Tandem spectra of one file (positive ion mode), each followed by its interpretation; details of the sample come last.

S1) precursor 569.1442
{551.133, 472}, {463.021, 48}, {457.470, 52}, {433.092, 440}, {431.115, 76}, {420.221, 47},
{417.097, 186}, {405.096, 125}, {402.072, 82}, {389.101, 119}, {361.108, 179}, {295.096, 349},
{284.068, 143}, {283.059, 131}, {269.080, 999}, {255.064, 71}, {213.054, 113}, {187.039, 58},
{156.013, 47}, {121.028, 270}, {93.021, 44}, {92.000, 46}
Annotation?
Likely formula C32H24O10 ([M+H]+, ion C32H25O10+). Confidence 0.84. RT 631 s.
Fragment ions: 121.028 C7H5O2+; 187.039 C11H7O3+; 213.054 C13H9O3+; 255.064 C15H11O4+; 269.080 C16H13O4+; 283.059 C16H11O5+; 295.096 C18H15O4+; 405.096 C23H17O7+

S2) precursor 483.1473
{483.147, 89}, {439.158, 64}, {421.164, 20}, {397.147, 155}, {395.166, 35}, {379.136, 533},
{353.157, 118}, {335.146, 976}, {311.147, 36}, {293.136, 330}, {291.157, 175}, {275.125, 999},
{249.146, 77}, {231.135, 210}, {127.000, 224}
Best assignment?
Likely formula C20H28O12 ([M+Na]+, ion C20H28NaO12+). RT 635 s.

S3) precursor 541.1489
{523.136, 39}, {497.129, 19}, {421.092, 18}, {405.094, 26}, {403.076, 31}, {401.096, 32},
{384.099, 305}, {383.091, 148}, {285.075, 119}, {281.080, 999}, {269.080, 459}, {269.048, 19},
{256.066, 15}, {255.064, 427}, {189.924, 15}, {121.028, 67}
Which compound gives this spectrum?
Tentative composition C31H25O9+. A better scan would help confirm this. Confidence 0.73. RT 635 s.
Fragment ions: 121.028 C7H5O2+; 255.064 C15H11O4+; 269.080 C16H13O4+; 281.080 C17H13O4+; 285.075 C16H13O5+

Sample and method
Organism or sample type: Sorghum bicolor
Acquired on: Orbitrap Fusion
Preparation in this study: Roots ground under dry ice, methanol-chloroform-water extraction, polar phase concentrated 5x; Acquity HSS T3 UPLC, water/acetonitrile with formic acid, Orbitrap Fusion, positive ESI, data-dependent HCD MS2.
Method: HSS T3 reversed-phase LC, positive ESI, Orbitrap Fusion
Material: root
Strain: accession PI56
Data set: Sorghum Root Metabolomics
